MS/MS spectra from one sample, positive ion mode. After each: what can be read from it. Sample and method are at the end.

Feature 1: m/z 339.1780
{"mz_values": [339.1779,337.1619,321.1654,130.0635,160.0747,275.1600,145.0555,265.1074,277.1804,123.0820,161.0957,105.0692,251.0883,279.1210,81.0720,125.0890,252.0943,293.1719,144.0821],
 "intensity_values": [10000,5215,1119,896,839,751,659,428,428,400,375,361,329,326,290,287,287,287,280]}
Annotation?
Ion formula probably C16H28NaO6+. Retention time: 228 s.

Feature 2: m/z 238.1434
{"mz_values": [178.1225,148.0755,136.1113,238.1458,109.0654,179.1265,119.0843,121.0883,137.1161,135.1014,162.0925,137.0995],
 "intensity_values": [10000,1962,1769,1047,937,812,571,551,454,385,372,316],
 "annotation": ["C11H16NO+","C9H10NO+","C9H14N+","precursor","C7H9O+","","","","","","",""]}
Which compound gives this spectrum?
C13H20NO3+; most likely C13H19NO3 as [M+H]+. No structure assigned. Estimated probability 0.85. Retention time: 325 s.

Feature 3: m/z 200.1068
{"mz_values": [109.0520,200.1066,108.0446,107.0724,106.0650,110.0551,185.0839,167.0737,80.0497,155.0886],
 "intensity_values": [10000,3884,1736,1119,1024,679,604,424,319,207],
 "annotation": ["C6H7NO+•","precursor","C6H6NO+","C7H9N+•","C7H8N+","","","","",""]}
Which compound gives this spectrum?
[M+H]+ of C13H13NO; a weak lead is 3-(4-methylanilino)phenol, Cc1ccc(Nc2cccc(O)c2)cc1 or something close to it. Estimated probability 0.51. Retention time: 334 s.

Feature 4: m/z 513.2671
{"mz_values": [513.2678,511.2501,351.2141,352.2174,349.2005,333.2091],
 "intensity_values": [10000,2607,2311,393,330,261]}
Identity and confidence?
Ion formula probably C24H42NaO10+. Retention time: 267 s.

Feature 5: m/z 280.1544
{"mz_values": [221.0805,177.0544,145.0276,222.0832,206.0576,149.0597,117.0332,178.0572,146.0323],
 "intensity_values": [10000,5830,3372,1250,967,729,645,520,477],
 "annotation": ["C12H13O4+ from *CCOC(=O)C=Cc1ccc(O)c(OC)c1","C10H9O3+ feruloyl acylium","C9H5O2+","","","C9H9O2+ from *C=Cc1ccc(O)c(OC)c1","C8H5O+","",""]}
Identity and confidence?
Likely Feruloylcholine, COc1cc(C=CC(=O)OCC[N+](C)(C)C)ccc1O (C15H22NO4, [M]+). Estimated probability 0.77. Retention time: 168 s.
Ranked candidates for C15H22NO4 [M]+: Feruloylcholine, COc1cc(C=CC(=O)OCC[N+](C)(C)C)ccc1O 77%; COc1ccc(C=CC(=O)OCC[N+](C)(C)C)cc1O 5%; none of these 18%

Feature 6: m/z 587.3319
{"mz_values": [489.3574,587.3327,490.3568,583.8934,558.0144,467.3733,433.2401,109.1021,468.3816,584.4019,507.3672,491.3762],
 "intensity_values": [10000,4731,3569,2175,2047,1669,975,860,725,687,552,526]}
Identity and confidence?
Ion formula C28H53NaO9P+; adduct and structure open. Another ion of the same compound would help confirm this. Retention time: 520 s.

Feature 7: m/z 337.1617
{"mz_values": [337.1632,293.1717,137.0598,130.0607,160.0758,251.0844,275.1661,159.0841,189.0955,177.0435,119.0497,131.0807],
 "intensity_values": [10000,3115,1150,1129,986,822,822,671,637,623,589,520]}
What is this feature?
Ion formula C16H26NaO6+; adduct and structure open. This scan alone may not settle the call. Retention time: 238 s.

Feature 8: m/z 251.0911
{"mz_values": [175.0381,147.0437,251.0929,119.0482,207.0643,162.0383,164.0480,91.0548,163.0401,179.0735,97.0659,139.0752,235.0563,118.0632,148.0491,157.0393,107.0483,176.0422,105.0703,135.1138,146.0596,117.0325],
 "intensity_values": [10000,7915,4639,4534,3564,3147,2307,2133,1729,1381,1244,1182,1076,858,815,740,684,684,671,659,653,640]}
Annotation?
Losses from the precursor: C5H8O4 to 119.0482. Small ions: 105.0703 C8H9+, 91.0548 C7H7+. Often a marker: 91.0548 (benzyl or tropylium); isomers are possible. Retention time: 189 s.

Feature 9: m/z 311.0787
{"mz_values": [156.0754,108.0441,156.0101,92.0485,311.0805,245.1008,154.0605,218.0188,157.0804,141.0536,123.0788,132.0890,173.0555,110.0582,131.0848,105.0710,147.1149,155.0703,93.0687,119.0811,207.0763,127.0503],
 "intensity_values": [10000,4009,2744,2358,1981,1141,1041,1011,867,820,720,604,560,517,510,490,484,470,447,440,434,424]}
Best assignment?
Small ions: 173.0555 C6H9N2O4+, 154.0605 C6H8N3O2+, 131.0848 C10H11+, 108.0441 C6H6NO+. Retention time: 264 s.

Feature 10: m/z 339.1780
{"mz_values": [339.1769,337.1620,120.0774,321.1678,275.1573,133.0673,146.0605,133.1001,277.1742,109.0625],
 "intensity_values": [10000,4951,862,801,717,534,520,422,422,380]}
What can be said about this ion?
Ion formula probably C16H28NaO6+. Retention time: 230 s.

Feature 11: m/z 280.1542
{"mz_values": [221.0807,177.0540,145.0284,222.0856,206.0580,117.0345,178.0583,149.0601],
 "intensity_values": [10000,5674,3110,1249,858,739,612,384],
 "annotation": ["C12H13O4+ from *CCOC(=O)C=Cc1ccc(O)c(OC)c1","C10H9O3+ feruloyl acylium","C9H5O2+","","","","",""]}
What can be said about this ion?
Likely Feruloylcholine, COc1cc(C=CC(=O)OCC[N+](C)(C)C)ccc1O (C15H22NO4, [M]+). Likely class: Cinnamic acids and derivatives. Estimated probability 0.77. Retention time: 161 s.
Ranked candidates for C15H22NO4 [M]+: Feruloylcholine, COc1cc(C=CC(=O)OCC[N+](C)(C)C)ccc1O 77%; COc1ccc(C=CC(=O)OCC[N+](C)(C)C)cc1O 5%; none of these 18%

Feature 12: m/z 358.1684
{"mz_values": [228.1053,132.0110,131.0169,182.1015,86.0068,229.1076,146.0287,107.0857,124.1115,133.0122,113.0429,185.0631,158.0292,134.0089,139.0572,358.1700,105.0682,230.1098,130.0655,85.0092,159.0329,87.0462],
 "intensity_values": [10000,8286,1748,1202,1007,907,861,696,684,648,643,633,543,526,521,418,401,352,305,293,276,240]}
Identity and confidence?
Small ions: 124.1115 C8H14N+, 107.0857 C8H11+. Tentative formulas, best first: C17H28NO5S+ (score 0.38, explains 61%). Retention time: 253 s.

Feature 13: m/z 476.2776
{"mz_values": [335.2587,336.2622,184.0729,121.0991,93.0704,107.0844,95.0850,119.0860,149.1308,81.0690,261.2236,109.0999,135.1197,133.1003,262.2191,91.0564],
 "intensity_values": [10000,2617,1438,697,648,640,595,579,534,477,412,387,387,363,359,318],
 "annotation": ["C21H35O3+","","C5H15NO4P+","","C7H9+","","C7H11+","C9H11+","","C6H9+","","","","","",""]}
Which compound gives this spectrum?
Ion formula C23H43NO7P+; adduct and structure open. This scan alone may not settle the call. Estimated probability 0.90. Retention time: 383 s.

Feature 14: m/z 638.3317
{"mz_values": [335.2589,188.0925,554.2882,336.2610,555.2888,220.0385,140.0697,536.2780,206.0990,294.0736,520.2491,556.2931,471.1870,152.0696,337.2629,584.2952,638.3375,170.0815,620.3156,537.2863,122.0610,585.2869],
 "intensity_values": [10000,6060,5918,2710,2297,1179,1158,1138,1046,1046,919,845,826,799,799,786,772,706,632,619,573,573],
 "annotation": ["C21H35O3+","C8H14NO4+","C28H45NO8P+","","","","C7H10NO2+","C28H43NO7P+","","C10H17NO7P+","C20H43NO12P+","","","C8H10NO2+","","","","C8H12NO3+","","","",""]}
Identity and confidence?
[M+H]+ of C29H52NO12P; a weak lead is Hexosyl LPE 18:3, CCC=CCC=CCC=CCCCCCCCC(=O)OC(CO)COP(=O)(O)OCCNC1OC(CO)C(O)C(O)C1O or something close to it. Estimated probability 0.57. Retention time: 382 s.
Ranked candidates for C29H52NO12P [M+H]+: Hexosyl LPE 18:3, CCC=CCC=CCC=CCCCCCCCC(=O)OC(CO)COP(=O)(O)OCCNC1OC(CO)C(O)C(O)C1O 19%; CCC=CCC=CCC=CCCCCCCCC(=O)OCC(O)COP(=O)(O)OCCNCC1(O)OCC(O)C(O)C1O (in silico) 7%; CCC=CCC=CCC=CCCCCCCCC(=O)OC(CO)COP(=O)(O)OCCNCC1(O)OCC(O)C(O)C1O (in silico) 4%; none of these 70%

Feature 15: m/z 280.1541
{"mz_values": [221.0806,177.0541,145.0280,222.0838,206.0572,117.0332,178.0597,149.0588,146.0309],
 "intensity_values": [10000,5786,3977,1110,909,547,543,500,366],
 "annotation": ["C12H13O4+ from *CCOC(=O)C=Cc1ccc(O)c(OC)c1","C10H9O3+ feruloyl acylium","C9H5O2+","","","C8H5O+","","C9H9O2+ from *C=Cc1ccc(O)c(OC)c1",""]}
Annotation?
Likely Feruloylcholine, COc1cc(C=CC(=O)OCC[N+](C)(C)C)ccc1O (C15H22NO4, [M]+). Likely class: Cinnamic acids and derivatives. Estimated probability 0.77. Retention time: 169 s.
Ranked candidates for C15H22NO4 [M]+: Feruloylcholine, COc1cc(C=CC(=O)OCC[N+](C)(C)C)ccc1O 77%; COc1ccc(C=CC(=O)OCC[N+](C)(C)C)cc1O 5%; none of these 18%

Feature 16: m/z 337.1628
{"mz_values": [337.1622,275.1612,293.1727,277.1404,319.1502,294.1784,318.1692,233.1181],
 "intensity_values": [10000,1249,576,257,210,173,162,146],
 "annotation": ["precursor","C15H24NaO3+","C15H26NaO4+","C14H22NaO4+","C16H24NaO5+","","",""]}
What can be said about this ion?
Ion formula probably C16H26NaO6+. Estimated probability 0.74. Retention time: 240 s.

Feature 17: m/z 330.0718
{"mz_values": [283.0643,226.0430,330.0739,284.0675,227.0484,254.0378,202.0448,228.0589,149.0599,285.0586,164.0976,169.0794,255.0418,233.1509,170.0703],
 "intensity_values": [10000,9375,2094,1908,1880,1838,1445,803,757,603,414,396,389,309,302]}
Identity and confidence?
Ion formula probably C15H13N4O3S+. What was isolated is the M+1 isotope of that ion. Estimated probability 0.56. Retention time: 187 s.

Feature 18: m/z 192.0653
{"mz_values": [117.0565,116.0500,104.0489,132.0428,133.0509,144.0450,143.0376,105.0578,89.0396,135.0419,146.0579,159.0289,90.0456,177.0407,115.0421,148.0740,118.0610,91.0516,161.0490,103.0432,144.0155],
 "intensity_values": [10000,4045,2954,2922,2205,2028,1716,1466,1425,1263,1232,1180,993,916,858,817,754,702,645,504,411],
 "annotation": ["C8H7N+•","C8H6N+","C7H6N+","","","C9H6NO+","","C7H7N+•","","","","","","","","","","","","",""]}
What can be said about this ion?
Ion formula probably C10H10NO3+. Possibly formed in the source. Estimated probability 0.56. Retention time: 238 s.

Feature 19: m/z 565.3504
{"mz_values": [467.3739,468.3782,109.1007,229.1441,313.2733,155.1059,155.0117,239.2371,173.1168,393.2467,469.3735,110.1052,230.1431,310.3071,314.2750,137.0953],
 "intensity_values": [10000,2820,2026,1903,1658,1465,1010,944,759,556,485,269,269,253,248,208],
 "annotation": ["C28H51O5+","","C8H13+","C12H21O4+","C19H37O3+","C9H15O2+","","C16H31O+","C9H17O3+","","","","","","",""]}
Annotation?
Probably PA 25:1;O, C28H53O9P, as [M+H]+. Estimated probability 0.78. Retention time: 518 s.

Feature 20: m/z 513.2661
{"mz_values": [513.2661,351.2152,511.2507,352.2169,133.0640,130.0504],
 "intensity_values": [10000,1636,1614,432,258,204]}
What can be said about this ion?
Ion formula probably C24H42NaO10+. Retention time: 268 s.

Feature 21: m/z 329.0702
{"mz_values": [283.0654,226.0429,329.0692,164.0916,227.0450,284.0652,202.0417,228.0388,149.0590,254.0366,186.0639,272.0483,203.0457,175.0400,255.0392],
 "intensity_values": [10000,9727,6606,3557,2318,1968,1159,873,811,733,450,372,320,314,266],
 "annotation": ["C14H11N4OS+","C12H8N3S+","precursor","","","","","","C9H9O2+","","","","","",""]}
Annotation?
[M+H]+ of C15H12N4O3S; best candidate, uncertain: Cabbage identification factor 2, O=C(O)CNC(=O)C1CSc2ncc3c4ccccc4nc-3n21. Estimated probability 0.63. Retention time: 188 s.
Ranked candidates for C15H12N4O3S [M+H]+: Cabbage identification factor 2, O=C(O)CNC(=O)C1CSc2ncc3c4ccccc4nc-3n21 63%; none of these 37%

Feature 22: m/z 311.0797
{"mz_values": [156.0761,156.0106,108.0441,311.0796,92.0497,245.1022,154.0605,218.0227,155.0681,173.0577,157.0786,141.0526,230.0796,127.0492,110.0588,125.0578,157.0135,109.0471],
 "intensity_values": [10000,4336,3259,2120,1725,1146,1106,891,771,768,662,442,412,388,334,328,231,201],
 "annotation": ["C6H10N3O2+ from *Nc1cc(OC)nc(OC)n1","C6H6NO2S+ from *S(=O)(=O)c1ccc(N)cc1","C6H6NO+","precursor","C6H6N+ from *c1ccc(N)cc1","C12H13N4O2+","C6H8N3O2+ from *Nc1cc(OC)nc(OC)n1","C6H8N3O4S+ from *S(=O)(=O)Nc1cc(OC)nc(OC)n1","","","","","","","","","",""]}
Identity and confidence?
Likely Sulfadimethoxine, COc1cc(NS(=O)(=O)c2ccc(N)cc2)nc(OC)n1 (C12H14N4O4S, [M+H]+). Estimated probability 0.79. Retention time: 261 s.
Ranked candidates for C12H14N4O4S [M+H]+: Sulfadimethoxine, COc1cc(NS(=O)(=O)c2ccc(N)cc2)nc(OC)n1 79%; sulphamoprine, COc1cc(OC)nc(NS(=O)(=O)c2ccc(N)cc2)n1 9%; Sulfadoxine, COc1ncnc(NS(=O)(=O)c2ccc(N)cc2)c1OC 5%; none of these 7%

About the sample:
Source given for the study: food metagenome
Mass spectrometer: maXis
Sample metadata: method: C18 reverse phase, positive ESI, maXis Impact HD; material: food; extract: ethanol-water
Data set: GFOP - Food - Plate1-26;28
